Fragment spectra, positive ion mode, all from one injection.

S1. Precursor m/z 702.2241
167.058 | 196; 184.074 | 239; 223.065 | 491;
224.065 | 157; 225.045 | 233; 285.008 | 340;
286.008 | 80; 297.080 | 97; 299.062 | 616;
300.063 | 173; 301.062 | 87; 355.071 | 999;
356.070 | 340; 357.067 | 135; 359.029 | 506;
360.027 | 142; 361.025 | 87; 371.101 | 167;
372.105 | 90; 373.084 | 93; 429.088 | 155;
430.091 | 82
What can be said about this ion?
Reads as siloxane background ion. Confidence 0.95. Elutes at 866 s.

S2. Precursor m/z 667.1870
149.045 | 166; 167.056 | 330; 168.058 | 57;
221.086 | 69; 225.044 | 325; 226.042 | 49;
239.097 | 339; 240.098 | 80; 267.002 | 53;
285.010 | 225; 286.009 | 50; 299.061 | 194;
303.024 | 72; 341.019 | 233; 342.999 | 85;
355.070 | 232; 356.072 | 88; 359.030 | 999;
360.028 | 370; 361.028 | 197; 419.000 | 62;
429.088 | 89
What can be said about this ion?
Reads as siloxane background ion. Confidence 0.95. Elutes at 867 s.

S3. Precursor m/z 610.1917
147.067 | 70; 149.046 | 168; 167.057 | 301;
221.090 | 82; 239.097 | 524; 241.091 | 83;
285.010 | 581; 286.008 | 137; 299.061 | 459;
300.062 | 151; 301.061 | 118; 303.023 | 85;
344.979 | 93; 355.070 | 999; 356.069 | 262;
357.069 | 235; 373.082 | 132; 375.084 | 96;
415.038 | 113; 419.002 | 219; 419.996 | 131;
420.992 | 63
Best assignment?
Reads as siloxane background ion. This scan alone may not settle the call. Confidence 0.89. Elutes at 869 s.

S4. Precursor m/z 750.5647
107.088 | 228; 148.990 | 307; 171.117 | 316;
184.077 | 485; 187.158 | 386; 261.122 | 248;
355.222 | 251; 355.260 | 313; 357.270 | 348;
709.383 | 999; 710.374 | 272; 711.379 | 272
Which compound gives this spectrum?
Best ion formula, uncertain: C40H81NO9P+. This scan alone may not settle the call. Confidence 0.70. Elutes at 878 s.
Peaks:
- 261.122 = C12H22O4P+
- 184.077 = C12H10NO+
- 171.117 = C13H15+

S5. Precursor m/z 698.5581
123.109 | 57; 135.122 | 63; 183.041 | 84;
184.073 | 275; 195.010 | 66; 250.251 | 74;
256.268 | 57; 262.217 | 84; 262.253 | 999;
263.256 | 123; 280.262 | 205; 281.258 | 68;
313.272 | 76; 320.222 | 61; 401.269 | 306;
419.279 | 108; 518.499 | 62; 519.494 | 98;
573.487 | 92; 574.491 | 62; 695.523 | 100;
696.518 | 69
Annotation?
Probably HexCer 34:2;O2, C40H75NO8, as [M+H]+. Confidence 0.77. Elutes at 879 s.
Peaks:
- 573.487 = C37H65O4+
- 519.494 = C38H63+
- 320.222 = C19H30NO3+
- 313.272 = C19H37O3+
- 280.262 = C18H34NO+
- 262.253 = C18H32N+
- 262.217 = C17H28NO+
- 250.251 = C17H32N+

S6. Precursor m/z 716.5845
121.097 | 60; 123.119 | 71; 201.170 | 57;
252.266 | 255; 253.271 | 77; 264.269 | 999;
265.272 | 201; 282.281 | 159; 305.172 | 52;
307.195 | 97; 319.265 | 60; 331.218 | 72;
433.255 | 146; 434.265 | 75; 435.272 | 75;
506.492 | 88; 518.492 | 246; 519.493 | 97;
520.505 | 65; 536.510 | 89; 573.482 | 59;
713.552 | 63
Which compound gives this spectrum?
Best ion formula, uncertain: C44H78NO6+. Another ion of the same compound would help confirm this. Confidence 0.69. Elutes at 891 s.
Peaks:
- 573.482 = C37H65O4+
- 520.505 = C34H66NO2+
- 518.492 = C34H64NO2+
- 506.492 = C33H64NO2+
- 435.272 = C25H39O6+
- 433.255 = C25H37O6+
- 319.265 = C21H35O2+
- 305.172 = C18H25O4+
- 282.281 = C18H36NO+
- 264.269 = C18H34N+
- 252.266 = C17H34N+

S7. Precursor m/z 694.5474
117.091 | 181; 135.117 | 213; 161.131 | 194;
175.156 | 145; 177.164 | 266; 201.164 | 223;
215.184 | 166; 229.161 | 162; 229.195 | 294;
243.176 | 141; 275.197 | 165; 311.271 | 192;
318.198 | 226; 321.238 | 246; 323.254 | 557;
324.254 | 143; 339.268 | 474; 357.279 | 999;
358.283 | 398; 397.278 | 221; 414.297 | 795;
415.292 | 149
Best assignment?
Best ion formula, uncertain: C44H72NO5+. This scan alone may not settle the call. Confidence 0.61. Elutes at 909 s.
Candidates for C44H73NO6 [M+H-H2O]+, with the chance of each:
- CCCCCC=CCC=CCCCCCCCC(=O)OC1CCC2(C)C(CCC3C2CC(O)C2(C)C(C(C)CCC(=O)NCC(=O)O)CCC32)C1 (0.31)
- none of these (0.69)
Peaks:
- 414.297 = C26H40NO3+
- 397.278 = C26H37O3+
- 357.279 = C24H37O2+
- 339.268 = C24H35O+
- 324.254 = C19H34NO3+
- 323.254 = C20H35O3+
- 311.271 = C23H35+
- 243.176 = C17H23O+
- 229.195 = C17H25+
- 201.164 = C15H21+
- 177.164 = C13H21+
- 161.131 = C12H17+
- 135.117 = C10H15+
- 117.091 = C6H13O2+

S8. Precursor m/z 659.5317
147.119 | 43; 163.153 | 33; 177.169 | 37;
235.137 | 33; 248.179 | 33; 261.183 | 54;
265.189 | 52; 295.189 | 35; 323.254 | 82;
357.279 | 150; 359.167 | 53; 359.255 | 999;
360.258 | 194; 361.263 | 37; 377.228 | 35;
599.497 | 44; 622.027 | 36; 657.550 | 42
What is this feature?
Best ion formula, uncertain: C41H71O6+. This scan alone may not settle the call. Confidence 0.74. Elutes at 911 s.
Peaks:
- 599.497 = C39H67O4+ (C2H4O2 lost)
- 359.255 = C23H35O3+
- 357.279 = C24H37O2+
- 323.254 = C20H35O3+
- 261.183 = C17H25O2+

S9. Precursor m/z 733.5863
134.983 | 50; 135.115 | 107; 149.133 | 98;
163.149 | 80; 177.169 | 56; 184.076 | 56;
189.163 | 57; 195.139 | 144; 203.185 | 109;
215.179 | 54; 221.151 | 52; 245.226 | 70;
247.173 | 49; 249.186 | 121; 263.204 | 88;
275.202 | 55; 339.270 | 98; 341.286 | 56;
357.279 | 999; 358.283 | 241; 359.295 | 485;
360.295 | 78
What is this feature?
Best ion formula, uncertain: C48H77O5+. Confidence 0.69. Elutes at 911 s.
Candidates, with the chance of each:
- CCC=CCC=CCC=CCC=CCC=CCCCCCCCC(=O)OC1CCC2(C)C(CCC3C2CC(O)C2(C)C(C(C)CCC(=O)O)CCC32)C1 as [M+H]+ (0.09)
- CC(CCC(=O)O)C1CCC2C3CCC4CC(OC(=O)CCC(C)C5CCC6C7CCC8CC(O)CCC8(C)C7CC(O)C56C)CCC4(C)C3CCC12C as [M+H-H2O]+ (0.08)
- CC(CCC(=O)OC1CCC2(C)C(C1)CC(O)C1C2CCC2(C)C(C(C)CCC(=O)O)CCC12)C1CCC2C3C(O)CC4CCCCC4(C)C3CCC12C as [M+H-H2O]+ (0.05)
- CC(CCC(=O)OC1CCC2(C)C(CCC3C2CC(O)C2(C)C(C(C)CCC(=O)O)CCC32)C1)C1CCC2C3CCC4CC(O)CCC4(C)C3CCC12C as [M+H-H2O]+ (0.05)
- CC(CCC(=O)OC1CCC2(C)C(C1)CC(O)C1C2CCC2(C)C(C(C)CCC(=O)O)CCC12)C1CCC2C3CCC4CC(O)CCC4(C)C3CCC12C as [M+H-H2O]+ (in silico) (0.04)
- none of these (0.69)
Peaks:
- 359.295 = C24H39O2+
- 357.279 = C24H37O2+
- 341.286 = C24H37O+
- 339.270 = C24H35O+
- 275.202 = C18H27O2+
- 249.186 = C16H25O2+
- 245.226 = C18H29+
- 221.151 = C14H21O2+
- 215.179 = C16H23+
- 195.139 = C12H19O2+
- 189.163 = C14H21+
- 163.149 = C12H19+
- 149.133 = C11H17+
- 135.115 = C10H15+

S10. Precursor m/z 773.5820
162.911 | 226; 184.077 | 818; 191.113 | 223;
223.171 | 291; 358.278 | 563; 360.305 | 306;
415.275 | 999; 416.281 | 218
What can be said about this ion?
A weak lead: PC 34:3, C42H78NO8P, [M+NH4]+. Confidence 0.59. Elutes at 912 s.
Peaks:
- 223.171 = C14H23O2+
- 184.077 = C12H10NO+

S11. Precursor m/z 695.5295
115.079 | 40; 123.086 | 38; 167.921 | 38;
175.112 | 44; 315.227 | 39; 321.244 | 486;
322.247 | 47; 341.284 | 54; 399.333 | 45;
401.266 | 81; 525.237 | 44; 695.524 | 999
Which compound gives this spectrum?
Best ion formula, uncertain: C42H72NaO6+. Confidence 0.58. Elutes at 915 s.
Peaks:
- 695.524 = C42H72NaO6+ precursor
- 321.244 = C20H33O3+
- 315.227 = C19H32NaO2+
- 175.112 = C12H15O+

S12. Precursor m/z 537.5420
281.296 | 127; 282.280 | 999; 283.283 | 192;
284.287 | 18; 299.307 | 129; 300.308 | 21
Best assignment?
Tentatively N-[2-(hexadecanoylamino)ethyl]hexadecanamide, CCCCCCCCCCCCCCCC(=O)NCCNC(=O)CCCCCCCCCCCCCCC or a related isomer (C34H68N2O2, [M+H]+). Confidence 0.51. Elutes at 916 s.
Candidates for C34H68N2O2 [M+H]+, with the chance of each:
- N-[2-(hexadecanoylamino)ethyl]hexadecanamide, CCCCCCCCCCCCCCCC(=O)NCCNC(=O)CCCCCCCCCCCCCCC (0.50)
- none of these (0.50)
Peaks:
- 299.307 = C18H39N2O+
- 282.280 = C18H36NO+
- 281.296 = C18H37N2+

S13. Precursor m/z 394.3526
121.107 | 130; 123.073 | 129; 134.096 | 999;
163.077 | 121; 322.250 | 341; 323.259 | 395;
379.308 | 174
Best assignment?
C28H44N+; most likely C28H43N as [M+H]+. No structure assigned. Confidence 0.88. Elutes at 918 s.
Candidates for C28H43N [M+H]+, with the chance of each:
- DODPA, CC(C)(C)CC(C)(C)c1ccc(Nc2ccc(C(C)(C)CC(C)(C)C)cc2)cc1 (0.30)
- CCCCCC(C)(C)c1ccc(Nc2ccc(C(C)(C)CCCCC)cc2)cc1 (0.12)
- CCC(C)(C)C(C)(C)c1ccc(Nc2ccc(C(C)(C)C(C)(C)CC)cc2)cc1 (0.04)
- none of these (0.54)
Peaks:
- 322.250 = C23H32N+ (C5H12 lost)
- 134.096 = C9H12N+

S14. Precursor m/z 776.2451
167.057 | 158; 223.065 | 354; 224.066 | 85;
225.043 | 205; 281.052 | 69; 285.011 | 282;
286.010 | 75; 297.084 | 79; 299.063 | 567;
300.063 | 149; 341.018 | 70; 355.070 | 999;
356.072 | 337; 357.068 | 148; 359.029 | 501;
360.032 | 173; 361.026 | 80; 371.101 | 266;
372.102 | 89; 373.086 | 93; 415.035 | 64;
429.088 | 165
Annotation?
Reads as siloxane background ion. Confidence 0.95. Elutes at 925 s.

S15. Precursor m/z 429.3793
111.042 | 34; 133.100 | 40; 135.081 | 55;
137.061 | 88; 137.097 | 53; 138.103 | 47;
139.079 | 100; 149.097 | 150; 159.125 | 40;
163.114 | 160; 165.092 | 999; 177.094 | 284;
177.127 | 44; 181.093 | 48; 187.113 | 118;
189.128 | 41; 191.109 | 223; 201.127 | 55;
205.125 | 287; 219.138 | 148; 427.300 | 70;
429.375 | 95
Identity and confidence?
C29H49O2+; most likely C29H48O2 as [M+H]+. No structure assigned. Confidence 0.70. Elutes at 928 s.
Candidates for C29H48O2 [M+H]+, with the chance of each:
- C=C(C)CCCC(C)CCCC(C)CCCC1(C)CCc2c(C)c(O)c(C)c(C)c2O1 (0.30)
- C=C(C)C(CCC(C)CCCC(C)C)CCC1(C)CCc2c(C)c(O)c(C)c(C)c2O1 (0.03)
- none of these (0.67)
Peaks:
- 429.375 = C29H49O2+ precursor
- 219.138 = C14H19O2+
- 201.127 = C14H17O+
- 189.128 = C13H17O+
- 187.113 = C13H15O+
- 177.127 = C12H17O+
- 165.092 = C10H13O2+
- 149.097 = C10H13O+
- 137.097 = C9H13O+
- 137.061 = C8H9O2+
- 135.081 = C9H11O+

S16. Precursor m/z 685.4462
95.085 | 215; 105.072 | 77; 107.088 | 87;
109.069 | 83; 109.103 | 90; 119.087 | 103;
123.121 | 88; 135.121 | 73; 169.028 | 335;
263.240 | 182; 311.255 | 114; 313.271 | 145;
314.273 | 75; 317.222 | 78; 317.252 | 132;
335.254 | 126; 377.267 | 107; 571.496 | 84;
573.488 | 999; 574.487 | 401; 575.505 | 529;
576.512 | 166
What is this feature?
Best ion formula, uncertain: C37H66O9P+. This scan alone may not settle the call. Elutes at 935 s.

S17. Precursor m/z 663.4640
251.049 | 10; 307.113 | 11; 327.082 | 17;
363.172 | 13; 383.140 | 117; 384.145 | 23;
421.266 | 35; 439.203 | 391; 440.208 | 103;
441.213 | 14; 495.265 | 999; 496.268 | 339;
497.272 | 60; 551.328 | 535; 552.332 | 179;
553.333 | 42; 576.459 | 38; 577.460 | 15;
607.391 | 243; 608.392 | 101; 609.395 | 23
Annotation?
[M+H]+ of C42H63O4P, probably Tris(2,4-di-tert-butylphenyl)phosphate, CC(C)(C)c1ccc(OP(=O)(Oc2ccc(C(C)(C)C)cc2C(C)(C)C)Oc2ccc(C(C)(C)C)cc2C(C)(C)C)c(C(C)(C)C)c1. Class: Organic phosphoric acids and derivatives. Confidence 0.84. Elutes at 939 s.
Candidates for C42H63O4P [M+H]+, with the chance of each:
- Tris(2,4-di-tert-butylphenyl)phosphate, CC(C)(C)c1ccc(OP(=O)(Oc2ccc(C(C)(C)C)cc2C(C)(C)C)Oc2ccc(C(C)(C)C)cc2C(C)(C)C)c(C(C)(C)C)c1 (0.84)
- none of these (0.16)
Peaks:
- 607.391 = C38H56O4P+ (C4H8 lost)
- 551.328 = C34H48O4P+
- 495.265 = C30H40O4P+
- 439.203 = C26H32O4P+
- 383.140 = C22H24O4P+

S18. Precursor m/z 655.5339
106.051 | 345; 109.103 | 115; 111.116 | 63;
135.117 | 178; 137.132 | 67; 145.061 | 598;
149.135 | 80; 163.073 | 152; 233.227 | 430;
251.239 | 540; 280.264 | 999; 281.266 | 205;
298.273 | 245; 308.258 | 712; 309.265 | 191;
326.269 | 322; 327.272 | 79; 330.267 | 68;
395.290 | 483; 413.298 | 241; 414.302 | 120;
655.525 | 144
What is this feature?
Tentatively CC(C)CCCCCCCCCCCC(=O)OC(CCCCCCCCCCCC(C)C)CC(=O)NCC(=O)NC(CO)C(=O)O or a related isomer (C37H70N2O7, [M+H]+). Confidence 0.52. Elutes at 958 s.
Candidates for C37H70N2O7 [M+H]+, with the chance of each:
- CC(C)CCCCCCCCCCCC(=O)OC(CCCCCCCCCCCC(C)C)CC(=O)NCC(=O)NC(CO)C(=O)O (0.38)
- NAGlySer 15:0/17:0, CCCCCCCCCCCCCCC(=O)OC(CCCCCCCC)CCCCCCCC(=O)NCC(=O)NC(CO)C(=O)O (0.05)
- none of these (0.57)
Peaks:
- 655.525 = C37H71N2O7+ precursor
- 413.298 = C22H41N2O5+
- 395.290 = C22H39N2O4+
- 326.269 = C19H36NO3+
- 308.258 = C19H34NO2+
- 298.273 = C18H36NO2+
- 280.264 = C18H34NO+
- 251.239 = C17H31O+
- 233.227 = C17H29+
- 145.061 = C5H9N2O3+
- 137.132 = C10H17+
- 135.117 = C10H15+
- 111.116 = C8H15+
- 106.051 = C3H8NO3+

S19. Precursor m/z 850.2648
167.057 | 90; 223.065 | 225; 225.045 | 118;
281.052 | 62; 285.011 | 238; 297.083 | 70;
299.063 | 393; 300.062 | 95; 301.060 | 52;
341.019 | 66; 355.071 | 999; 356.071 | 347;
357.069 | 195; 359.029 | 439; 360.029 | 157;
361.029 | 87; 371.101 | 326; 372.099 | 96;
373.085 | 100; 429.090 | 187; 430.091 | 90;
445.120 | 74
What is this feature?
Reads as siloxane background ion. Confidence 0.95. Elutes at 974 s.

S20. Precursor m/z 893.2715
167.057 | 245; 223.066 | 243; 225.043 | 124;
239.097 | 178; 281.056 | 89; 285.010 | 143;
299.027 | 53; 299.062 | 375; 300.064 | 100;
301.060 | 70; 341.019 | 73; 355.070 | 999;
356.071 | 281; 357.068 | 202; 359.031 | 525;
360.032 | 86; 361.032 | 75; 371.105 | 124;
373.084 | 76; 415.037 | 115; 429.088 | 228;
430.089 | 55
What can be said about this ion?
Reads as siloxane background ion. Confidence 0.95. Elutes at 975 s.

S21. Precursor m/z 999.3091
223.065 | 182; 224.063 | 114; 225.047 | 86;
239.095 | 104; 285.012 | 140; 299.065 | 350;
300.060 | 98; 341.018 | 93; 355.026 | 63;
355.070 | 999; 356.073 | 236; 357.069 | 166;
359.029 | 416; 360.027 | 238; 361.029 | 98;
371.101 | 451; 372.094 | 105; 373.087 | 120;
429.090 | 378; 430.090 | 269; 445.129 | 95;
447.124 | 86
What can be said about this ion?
Reads as siloxane background ion. Confidence 0.95. Elutes at 982 s.

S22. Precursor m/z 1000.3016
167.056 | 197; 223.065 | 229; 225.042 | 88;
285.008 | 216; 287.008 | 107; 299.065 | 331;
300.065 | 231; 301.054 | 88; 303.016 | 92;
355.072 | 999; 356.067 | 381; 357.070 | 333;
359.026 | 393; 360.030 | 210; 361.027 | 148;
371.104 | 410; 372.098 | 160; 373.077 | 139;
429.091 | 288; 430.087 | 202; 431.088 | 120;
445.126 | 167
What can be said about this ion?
Reads as siloxane background ion. Confidence 0.95. Elutes at 983 s.

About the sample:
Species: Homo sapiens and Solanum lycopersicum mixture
Mass spectrometer: maXis
Preparation in this study: Extraction in 70/30 MeOH/water, Oasis HLB SPE, resuspension with amitriptyline internal standard. UHPLC on Kinetex C18 or C18 polar columns, Maxis II qTOF, positive mode, triplicate injections.
Extract: 70/30 methanol/water, SPE Oasis HLB
Serum percent: 25
Material: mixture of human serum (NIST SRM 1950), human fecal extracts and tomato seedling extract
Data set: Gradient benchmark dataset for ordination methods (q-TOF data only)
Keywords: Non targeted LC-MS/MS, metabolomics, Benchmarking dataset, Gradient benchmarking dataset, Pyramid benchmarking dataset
